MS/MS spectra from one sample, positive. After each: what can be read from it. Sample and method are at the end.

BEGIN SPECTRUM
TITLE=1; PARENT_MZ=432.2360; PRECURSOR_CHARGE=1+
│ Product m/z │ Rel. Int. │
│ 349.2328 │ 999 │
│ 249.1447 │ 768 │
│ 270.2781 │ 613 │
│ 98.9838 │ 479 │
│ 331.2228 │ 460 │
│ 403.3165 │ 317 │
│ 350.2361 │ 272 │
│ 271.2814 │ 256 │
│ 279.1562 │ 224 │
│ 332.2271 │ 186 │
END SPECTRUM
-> Formula: undetermined. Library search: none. Observed at 20.4 min.

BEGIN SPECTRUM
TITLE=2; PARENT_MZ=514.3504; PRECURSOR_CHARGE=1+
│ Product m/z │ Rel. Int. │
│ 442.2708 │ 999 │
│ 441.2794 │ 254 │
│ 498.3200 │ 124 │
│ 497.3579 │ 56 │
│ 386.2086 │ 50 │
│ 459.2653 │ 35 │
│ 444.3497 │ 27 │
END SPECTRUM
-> Likely formula C31H44O5 ([M+NH4]+, ion C31H48NO5+). This scan alone may not settle the call. (p = 0.72). Observed at 20.4 min.

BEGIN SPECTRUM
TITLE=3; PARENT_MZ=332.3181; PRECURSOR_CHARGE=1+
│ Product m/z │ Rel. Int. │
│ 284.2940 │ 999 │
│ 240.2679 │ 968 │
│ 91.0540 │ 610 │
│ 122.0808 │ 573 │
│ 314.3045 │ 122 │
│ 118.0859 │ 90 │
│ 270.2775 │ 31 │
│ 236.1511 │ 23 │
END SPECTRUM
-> Small ions: 122.0808 C4H12NO3+, 118.0859 C5H12NO2+, 91.0540 C7H7+. Possible markers: 91.0540 (benzyl or tropylium). Formula: undetermined. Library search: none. Observed at 20.3 min.

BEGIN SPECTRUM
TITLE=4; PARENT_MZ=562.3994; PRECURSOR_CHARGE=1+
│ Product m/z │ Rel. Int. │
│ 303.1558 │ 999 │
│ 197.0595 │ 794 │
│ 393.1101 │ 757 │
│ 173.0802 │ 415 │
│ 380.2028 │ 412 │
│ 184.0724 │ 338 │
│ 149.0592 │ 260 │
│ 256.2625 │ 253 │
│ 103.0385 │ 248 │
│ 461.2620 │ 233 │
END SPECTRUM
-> Small ions: 173.0802 C8H13O4+, 103.0385 C4H7O3+. Formula: undetermined. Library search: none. Observed at 20.7 min.

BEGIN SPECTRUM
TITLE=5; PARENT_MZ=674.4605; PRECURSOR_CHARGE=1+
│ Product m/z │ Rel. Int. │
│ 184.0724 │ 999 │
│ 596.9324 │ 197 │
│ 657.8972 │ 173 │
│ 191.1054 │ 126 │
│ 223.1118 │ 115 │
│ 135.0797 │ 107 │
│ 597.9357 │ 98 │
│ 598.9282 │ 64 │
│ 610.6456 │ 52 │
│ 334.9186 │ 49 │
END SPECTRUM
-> Small ions: 135.0797 C9H11O+. Tentative formulas, best first: C39H64NO8+, score 0.11. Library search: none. Observed at 20.5 min.

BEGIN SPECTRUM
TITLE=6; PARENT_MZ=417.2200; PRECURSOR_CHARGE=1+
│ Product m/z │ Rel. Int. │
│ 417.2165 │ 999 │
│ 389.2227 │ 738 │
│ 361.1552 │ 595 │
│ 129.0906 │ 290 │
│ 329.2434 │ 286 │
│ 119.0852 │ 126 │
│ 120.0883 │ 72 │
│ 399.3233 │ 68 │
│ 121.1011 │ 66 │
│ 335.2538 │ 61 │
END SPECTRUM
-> Small ions: 129.0906 C7H13O2+, 121.1011 C9H13+, 119.0852 C9H11+. Formula: undetermined. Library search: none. Observed at 20.3 min.

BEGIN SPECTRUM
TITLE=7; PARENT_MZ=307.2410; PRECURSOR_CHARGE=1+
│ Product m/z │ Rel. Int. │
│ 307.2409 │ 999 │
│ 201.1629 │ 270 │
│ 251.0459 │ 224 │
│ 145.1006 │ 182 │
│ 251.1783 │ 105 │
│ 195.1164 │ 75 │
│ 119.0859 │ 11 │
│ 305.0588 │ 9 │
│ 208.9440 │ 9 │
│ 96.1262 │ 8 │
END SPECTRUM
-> Losses from the precursor: C4H8 to 251.1783. Small ions: 145.1006 C11H13+. Formula: undetermined. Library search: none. Observed at 20.6 min.

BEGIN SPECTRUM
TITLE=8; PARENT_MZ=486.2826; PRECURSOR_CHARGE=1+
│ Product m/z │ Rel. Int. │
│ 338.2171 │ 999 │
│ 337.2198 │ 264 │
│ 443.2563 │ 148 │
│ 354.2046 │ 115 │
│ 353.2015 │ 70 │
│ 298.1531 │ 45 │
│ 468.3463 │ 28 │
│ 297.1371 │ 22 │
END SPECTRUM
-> Ion formula probably C28H40NO6+. This scan alone may not settle the call. Some main peaks are unassigned, so the spectrum may be mixed. Observed at 20.4 min.

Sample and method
Sample origin: Homo sapiens
MS platform: LTQ Orbitrap Velos
Preparation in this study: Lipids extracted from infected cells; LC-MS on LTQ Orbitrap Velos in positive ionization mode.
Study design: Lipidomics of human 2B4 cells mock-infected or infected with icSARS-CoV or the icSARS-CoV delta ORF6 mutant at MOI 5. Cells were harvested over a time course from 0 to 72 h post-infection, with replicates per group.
Time: 72 h post-infection
Treatment: icSARS-CoV delta ORF6 mutant infection
Strain: 2B4
Dose: MOI 5
Method: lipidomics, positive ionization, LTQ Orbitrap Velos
Material: cells
Data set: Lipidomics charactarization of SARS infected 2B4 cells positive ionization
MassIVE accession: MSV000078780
